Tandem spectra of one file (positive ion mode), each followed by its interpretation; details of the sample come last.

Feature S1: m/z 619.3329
# TALL, > 40 %
111.0441 [C6H7O2+] / 129.0547 / 201.1122 [C10H17O4+]
# MEDIUM, 10–40 %
101.0598 [C5H9O2+] / 147.0652 [C6H11O4+] / 183.1017 [C10H15O3+] / 401.2173 [C20H33O8+]
# SHORT, ≤ 10 %
83.0493 [C5H7O+] / 255.1593 [C14H23O4+] / 311.1492 / 329.1597 [C16H25O7+] / 383.2066
Annotation: C30H51O13+; most likely C30H50O13 as [M+H]+. No structure assigned. Estimated probability 0.87. Retention time: 561 s.
Candidates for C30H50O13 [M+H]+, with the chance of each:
- 0.17 O=C(O)CCCCC(=O)OCCCCOC(=O)CCCCC(=O)OCCCCOC(=O)CCCCC(=O)OCCCCO (in silico)
- 0.83 something else

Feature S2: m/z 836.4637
# TALL, > 40 %
111.0441 [C6H7O2+] / 129.0547 / 201.1122 [C10H17O4+]
# MEDIUM, 10–40 %
101.0598 [C5H9O2+] / 147.0653 [C6H11O4+] / 183.1017 [C10H15O3+] / 329.1597 [C16H25O7+] / 401.2173 [C20H33O8+]
# SHORT, ≤ 10 %
83.0493 [C5H7O+] / 255.1593 [C14H23O4+] / 311.1491 [C16H23O6+] / 383.2066 / 529.2646 / 601.3217
Annotation: C40H70NO17+; most likely C40H66O17 as [M+NH4]+. No structure assigned. Estimated probability 0.81. Retention time: 596 s.
Candidates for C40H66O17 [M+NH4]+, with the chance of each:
- 0.20 O=C(O)CCCCC(=O)OCCCCOC(=O)CCCCC(=O)OCCCCOC(=O)CCCCC(=O)OCCCCOC(=O)CCCCC(=O)OCCCCO (in silico)
- 0.80 something else

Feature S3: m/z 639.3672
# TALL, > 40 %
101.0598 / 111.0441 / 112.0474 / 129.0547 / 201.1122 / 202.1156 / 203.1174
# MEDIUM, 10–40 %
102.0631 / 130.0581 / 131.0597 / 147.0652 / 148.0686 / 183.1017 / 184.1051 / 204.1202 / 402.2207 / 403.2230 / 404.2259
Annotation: Small ions: 147.0652 C6H11O4+, 111.0441 C6H7O2+, 101.0598 C5H9O2+. No confident formula. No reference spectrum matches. Retention time: 561 s.

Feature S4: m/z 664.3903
# TALL, > 40 %
129.0547 / 201.1123 [C10H17O4+]
# MEDIUM, 10–40 %
101.0598 [C5H9O2+] / 111.0442 [C6H7O2+] / 147.0653 [C6H11O4+] / 183.1018 [C10H15O3+] / 329.1598 [C16H25O7+] / 401.2176 [C20H33O8+]
# SHORT, ≤ 10 %
83.0493 / 212.1281 [C11H18NO3+] / 255.1594 [C14H23O4+] / 311.1495 [C16H23O6+] / 347.1701 / 383.2083 / 511.2567 / 529.2646 / 601.3226 / 664.3950 [precursor]
Annotation: C32H58NO13+; most likely C32H54O13 as [M+NH4]+. No structure assigned. Estimated probability 0.71. Retention time: 565 s.

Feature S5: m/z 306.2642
# TALL, > 40 %
145.1224 [C8H17O2+ (loss of C8H19NO2)]
# SHORT, ≤ 10 %
289.2375 [C16H33O4+ (loss of NH3)]
Annotation: Tentative composition C16H36NO4+. Estimated probability 0.78. Retention time: 569 s.

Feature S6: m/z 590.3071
# TALL, > 40 %
111.0441 [C6H7O2+] / 129.0547 / 132.0445 [C8H6NO+] / 143.0704 [C7H11O3+] / 150.0551 [C8H8NO2+] / 161.0810 [C7H13O4+] / 323.1393 [C19H19N2O3+]
# MEDIUM, 10–40 %
101.0598 [C5H9O2+] / 106.0652 [C7H8N+] / 115.0754 [C6H11O2+] / 147.0653 [C6H11O4+] / 183.1017 [C10H15O3+] / 201.1122 [C10H17O4+] / 215.1280 [C11H19O4+] / 269.0924 [C15H13N2O3+] / 297.1599 [C18H21N2O2+] / 341.1500 [C19H21N2O4+] / 364.1758 [C19H26NO6+]
Annotation: C30H44N3O9+; most likely C30H40N2O9 as [M+NH4]+. No structure assigned. Estimated probability 0.88. Retention time: 587 s.

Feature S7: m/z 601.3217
# TALL, > 40 %
111.0441 [C6H7O2+] / 129.0546 / 183.1016 [C10H15O3+] / 201.1122 [C10H17O4+]
# MEDIUM, 10–40 %
101.0598 [C5H9O2+] / 147.0652 [C6H11O4+] / 255.1592 [C14H23O4+]
# SHORT, ≤ 10 %
83.0493 [C5H7O+] / 165.0913 / 311.1491 / 329.1595 [C16H25O7+] / 383.2068 / 401.2173 [C20H33O8+]
Annotation: Likely (AA-BD)3 cyclic, O=C1CCCCC(=O)OCCCCOC(=O)CCCCC(=O)OCCCCOC(=O)CCCCC(=O)OCCCCO1 or a close isomer (C30H48O12, [M+H]+). Likely class: Carboxylic acids and derivatives. Estimated probability 0.77. Retention time: 561 s.
Candidates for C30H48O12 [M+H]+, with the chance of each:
- 0.46 (AA-BD)3 cyclic, O=C1CCCCC(=O)OCCCCOC(=O)CCCCC(=O)OCCCCOC(=O)CCCCC(=O)OCCCCO1
- 0.54 something else

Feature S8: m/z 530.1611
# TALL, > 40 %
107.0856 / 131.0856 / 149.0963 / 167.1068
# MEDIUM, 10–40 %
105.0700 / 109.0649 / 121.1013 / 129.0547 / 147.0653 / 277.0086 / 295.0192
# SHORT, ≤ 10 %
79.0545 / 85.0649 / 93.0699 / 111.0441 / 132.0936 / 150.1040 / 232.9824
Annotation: Small ions: 167.1068 C10H15O2+, 149.0963 C10H13O+, 147.0653 C6H11O4+, 131.0856 C10H11+, 121.1013 C9H13+, 111.0441 C6H7O2+, 109.0649 C7H9O+, 107.0856 C8H11+, 105.0700 C8H9+, 93.0699 C7H9+, 79.0545 C6H7+. Formula candidates: C30H25FNO7+ (score 0.35, explains 95%). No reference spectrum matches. Retention time: 590 s.

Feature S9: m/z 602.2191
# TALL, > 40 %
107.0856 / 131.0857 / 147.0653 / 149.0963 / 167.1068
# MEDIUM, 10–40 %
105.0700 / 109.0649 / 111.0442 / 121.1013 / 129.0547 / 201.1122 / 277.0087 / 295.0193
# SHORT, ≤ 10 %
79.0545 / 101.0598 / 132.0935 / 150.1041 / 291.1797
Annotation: Small ions: 167.1068 C10H15O2+, 149.0963 C10H13O+, 147.0653 C6H11O4+, 131.0857 C10H11+, 121.1013 C9H13+, 111.0442 C6H7O2+, 109.0649 C7H9O+, 107.0856 C8H11+, 105.0700 C8H9+, 101.0598 C5H9O2+, 79.0545 C6H7+. Formula candidates: C21H42NNaO15P+ (score 0.17, explains 100%); C25H36N3O14+ (score 0.12, explains 98%); C27H41NO10PS+ (score 0.09, explains 100%). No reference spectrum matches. Retention time: 604 s.

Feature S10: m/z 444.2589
# TALL, > 40 %
129.0547 / 201.1123 [C10H17O4+]
# MEDIUM, 10–40 %
101.0598 [C5H9O2+] / 111.0442 [C6H7O2+] / 147.0653 [C6H11O4+] / 183.1018 [C10H15O3+] / 329.1602 [C16H25O7+ (loss of C6H13NO)] / 401.2177 [C20H33O8+ (loss of C2H5N)]
# SHORT, ≤ 10 %
83.0493 [C5H7O+] / 119.0852 / 153.0914 / 255.1592 [C14H23O4+ (loss of C8H15NO4)] / 311.1494 / 383.2096 / 426.3771
Annotation: Tentative composition C22H38NO8+. This ion alone may not settle the call. Estimated probability 0.71. Retention time: 582 s.

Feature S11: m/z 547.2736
# TALL, > 40 %
111.0441 [C6H7O2+] / 129.0547 / 147.0653 [C6H11O4+] / 201.1123 [C10H17O4+]
# MEDIUM, 10–40 %
101.0598 [C5H9O2+] / 183.1017 [C10H15O3+]
# SHORT, ≤ 10 %
83.0493 [C5H7O+] / 255.1592 [C14H23O4+] / 311.1492 / 329.1597 [C16H25O7+] / 401.2175 [C20H33O8+ (loss of C6H10O4)]
Annotation: C26H43O12+; most likely C26H42O12 as [M+H]+. No structure assigned. Likely class: Carboxylic acids and derivatives. Estimated probability 0.86. Retention time: 562 s.
Candidates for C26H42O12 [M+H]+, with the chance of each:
- 0.16 O=C(O)CCCCC(=O)OCCCCOC(=O)CCCCC(=O)OCCCCOC(=O)CCCCC(=O)O (in silico)
- 0.84 something else

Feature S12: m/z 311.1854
# TALL, > 40 %
209.1173 [C12H17O3+ (loss of C5H10O2)] / 237.1123 [C13H17O4+ (loss of C4H10O)]
# MEDIUM, 10–40 %
255.1228 [C13H19O5+ (loss of C4H8)]
# SHORT, ≤ 10 %
103.0754 [C5H11O2+] / 111.0441 [C6H7O2+] / 153.0547 [C8H9O3+ (loss of C9H18O2)] / 181.0496 [C9H9O4+ (loss of C8H18O)] / 181.1223 / 191.1068 [C12H15O2+ (loss of C5H12O3)] / 199.0733 / 293.1749 [C17H25O4+ (loss of H2O)] / 311.1848 [precursor]
Annotation: C17H27O5+; most likely C17H26O5 as [M+H]+. No structure assigned. Estimated probability 0.83. Retention time: 563 s.

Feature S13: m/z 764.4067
# TALL, > 40 %
111.0441 [C6H7O2+] / 129.0546 / 201.1122 [C10H17O4+]
# MEDIUM, 10–40 %
101.0598 [C5H9O2+] / 147.0652 [C6H11O4+] / 183.1017 [C10H15O3+] / 329.1598 [C16H25O7+] / 401.2173 [C20H33O8+]
# SHORT, ≤ 10 %
83.0493 [C5H7O+] / 255.1592 [C14H23O4+] / 311.1491 / 383.2068 / 529.2646 [C26H41O11+] / 601.3225
Annotation: C36H62NO16+; most likely C36H58O16 as [M+NH4]+. No structure assigned. Estimated probability 0.83. Retention time: 594 s.
Candidates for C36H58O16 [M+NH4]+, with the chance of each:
- 0.16 O=C(O)CCCCC(=O)OCCCCOC(=O)CCCCC(=O)OCCCCOC(=O)CCCCC(=O)OCCCCOC(=O)CCCCC(=O)O (in silico)
- 0.84 something else

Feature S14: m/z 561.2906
# TALL, > 40 %
111.0441 [C6H7O2+] / 129.0547 / 143.0704 [C7H11O3+] / 161.0810 [C7H13O4+] / 201.1122 [C10H17O4+] / 215.1281 [C11H19O4+]
# MEDIUM, 10–40 %
83.0493 [C5H7O+] / 101.0598 [C5H9O2+] / 115.0754 [C6H11O2+] / 147.0653 [C6H11O4+] / 183.1017 [C10H15O3+]
# SHORT, ≤ 10 %
97.0649 [C6H9O+] / 255.1592 [C14H23O4+] / 311.1495 / 329.1598 / 361.1859 [C17H29O8+] / 401.2173 [C20H33O8+ (loss of C7H12O4)] / 415.2329
Annotation: C27H45O12+; most likely C27H44O12 as [M+H]+. No structure assigned. Likely class: Carboxylic acids and derivatives. Estimated probability 0.83. Retention time: 584 s.

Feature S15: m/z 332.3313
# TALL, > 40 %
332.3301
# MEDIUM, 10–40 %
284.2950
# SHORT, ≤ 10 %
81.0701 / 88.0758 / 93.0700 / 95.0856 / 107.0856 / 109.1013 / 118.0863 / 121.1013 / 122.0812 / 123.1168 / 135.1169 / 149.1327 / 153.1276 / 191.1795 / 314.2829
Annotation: Ion formula C23H42N+; adduct and structure open. This scan alone may not settle the call. Retention time: 585 s.

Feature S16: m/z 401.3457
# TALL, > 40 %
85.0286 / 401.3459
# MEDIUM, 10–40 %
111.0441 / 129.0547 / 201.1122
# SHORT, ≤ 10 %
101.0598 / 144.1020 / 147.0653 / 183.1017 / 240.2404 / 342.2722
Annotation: Ion formula C23H46NO4+; adduct and structure open. Likely class: Fatty Acyls. What was isolated is the M+1 isotope of that ion. Estimated probability 0.94. Retention time: 606 s.

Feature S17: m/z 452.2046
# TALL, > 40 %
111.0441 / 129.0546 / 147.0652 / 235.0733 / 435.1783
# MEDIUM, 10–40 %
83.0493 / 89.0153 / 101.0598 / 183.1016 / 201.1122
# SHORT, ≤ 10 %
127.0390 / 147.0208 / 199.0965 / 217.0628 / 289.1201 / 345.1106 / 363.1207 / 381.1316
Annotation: Neutral losses: NH3 to 435.1783. Small ions: 147.0652 C6H11O4+, 127.0390 C6H7O3+, 111.0441 C6H7O2+, 101.0598 C5H9O2+, 83.0493 C5H7O+. Formula candidates: C19H35NO9P+ (score 0.20, explains 97%); C24H31NNaO6+ (score 0.13, explains 93%). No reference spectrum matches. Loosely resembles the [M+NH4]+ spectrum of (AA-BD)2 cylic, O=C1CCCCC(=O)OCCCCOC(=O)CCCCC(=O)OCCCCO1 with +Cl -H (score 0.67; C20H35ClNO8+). Retention time: 592 s.

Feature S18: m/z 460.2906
# TALL, > 40 %
111.0441 [C6H7O2+] / 129.0547 / 201.1123 [C10H17O4+] / 460.2909 [precursor]
# MEDIUM, 10–40 %
98.0967 / 101.0599 [C5H9O2+] / 147.0655 [C6H11O4+] / 153.0910 [C9H13O2+] / 183.1021 [C10H15O3+] / 215.1283 [C11H19O4+] / 329.1606 [C16H25O7+ (loss of C7H17NO)] / 415.2327 [C21H35O8+ (loss of C2H7N)]
# SHORT, ≤ 10 %
81.0699 [C6H9+] / 95.0856 [C7H11+] / 125.0965 [C8H13O+] / 269.1759 [C15H25O4+ (loss of C8H17NO4)] / 311.1490 / 397.2225 [C21H33O7+ (loss of C2H9NO)]
Annotation: Tentative composition C23H42NO8+. Estimated probability 0.88. Retention time: 597 s.

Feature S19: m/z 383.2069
# TALL, > 40 %
111.0442 [C6H7O2+] / 129.0547 / 183.1018 [C10H15O3+] / 255.1593 [C14H23O4+ (loss of C6H8O3)]
# MEDIUM, 10–40 %
83.0494 [C5H7O+] / 101.0598 [C5H9O2+] / 119.0856 [C9H11+] / 147.0654 [C6H11O4+] / 165.0912 [C10H13O2+] / 201.1122 [C10H17O4+ (loss of C10H14O3)]
# SHORT, ≤ 10 %
91.0544 [C7H7+] / 93.0701 / 107.0856 / 137.0963 [C9H13O+] / 147.0802 / 153.0913 / 365.3037 / 383.2105 [precursor]
Annotation: Tentative composition C20H31O7+. Estimated probability 0.84. Retention time: 577 s.

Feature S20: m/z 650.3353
# TALL, > 40 %
111.0441 [C6H7O2+] / 129.0547 / 201.1122 [C10H17O4+]
# MEDIUM, 10–40 %
101.0598 [C5H9O2+] / 147.0653 [C6H11O4+] / 183.1017 [C10H15O3+] / 329.1598 [C16H25O7+] / 401.2173 [C20H33O8+]
# SHORT, ≤ 10 %
83.0493 [C5H7O+] / 255.1592 / 311.1492 / 347.1708 / 383.2069 / 529.2653
Annotation: Tentative composition C37H48NO9+. This ion alone may not settle the call. Estimated probability 0.57. Retention time: 561 s.

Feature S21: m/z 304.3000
# TALL, > 40 %
91.0542 [C7H7+] / 304.2999 [precursor]
# MEDIUM, 10–40 %
212.2373 [C14H30N+ (loss of C7H8)]
Annotation: [M]+ of C21H38N: Benzododecinium, CCCCCCCCCCCC[N+](C)(C)Cc1ccccc1, or an isomer much like it. Likely class: Benzene and substituted derivatives. Estimated probability 0.97. Retention time: 588 s.
Candidates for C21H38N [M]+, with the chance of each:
- 0.97 Benzododecinium, CCCCCCCCCCCC[N+](C)(C)Cc1ccccc1
- 0.03 something else

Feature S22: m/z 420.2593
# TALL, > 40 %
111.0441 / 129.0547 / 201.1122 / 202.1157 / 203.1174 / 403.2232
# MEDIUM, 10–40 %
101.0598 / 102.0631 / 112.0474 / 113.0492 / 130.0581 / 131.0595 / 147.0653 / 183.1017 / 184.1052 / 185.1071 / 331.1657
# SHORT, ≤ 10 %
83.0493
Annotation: C20H38NO8+; most likely C20H34O8 as [M+NH4]+. No structure assigned. Retention time: 573 s.

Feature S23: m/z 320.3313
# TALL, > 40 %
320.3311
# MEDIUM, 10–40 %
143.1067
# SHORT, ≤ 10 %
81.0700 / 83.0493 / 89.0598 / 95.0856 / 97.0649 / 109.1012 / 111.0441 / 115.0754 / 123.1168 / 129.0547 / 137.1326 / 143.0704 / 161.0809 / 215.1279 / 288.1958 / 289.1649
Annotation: Small ions: 115.0754 C6H11O2+, 111.0441 C6H7O2+, 109.1012 C8H13+, 95.0856 C7H11+, 89.0598 C4H9O2+, 81.0700 C6H9+. No confident formula. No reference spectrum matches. Retention time: 586 s.

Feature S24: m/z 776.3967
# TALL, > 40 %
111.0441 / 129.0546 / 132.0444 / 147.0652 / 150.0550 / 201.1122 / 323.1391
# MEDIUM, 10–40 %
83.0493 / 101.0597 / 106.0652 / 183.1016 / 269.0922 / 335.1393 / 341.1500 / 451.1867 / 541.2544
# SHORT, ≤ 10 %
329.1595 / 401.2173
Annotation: Small ions: 147.0652 C6H11O4+, 111.0441 C6H7O2+, 106.0652 C7H8N+, 101.0597 C5H9O2+, 83.0493 C5H7O+. No confident formula. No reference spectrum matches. Retention time: 588 s.

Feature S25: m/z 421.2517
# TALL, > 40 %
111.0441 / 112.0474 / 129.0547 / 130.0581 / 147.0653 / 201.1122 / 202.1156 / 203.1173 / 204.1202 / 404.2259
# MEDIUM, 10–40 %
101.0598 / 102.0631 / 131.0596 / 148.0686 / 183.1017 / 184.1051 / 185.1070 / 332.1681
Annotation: Probably not a sample metabolite as such: magnesium adduct ion, MgC18H39NO8+. Estimated probability 0.69. Retention time: 582 s.

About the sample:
Source given for the study: environmental samples
Acquired on: Q Exactive
Study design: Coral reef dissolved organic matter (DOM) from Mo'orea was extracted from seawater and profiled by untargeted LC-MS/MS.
Material: seawater DOM (PPL extract)
Method: Q Exactive LC-MS/MS, PPL extract
Setting: coral reef, Mo'orea
Data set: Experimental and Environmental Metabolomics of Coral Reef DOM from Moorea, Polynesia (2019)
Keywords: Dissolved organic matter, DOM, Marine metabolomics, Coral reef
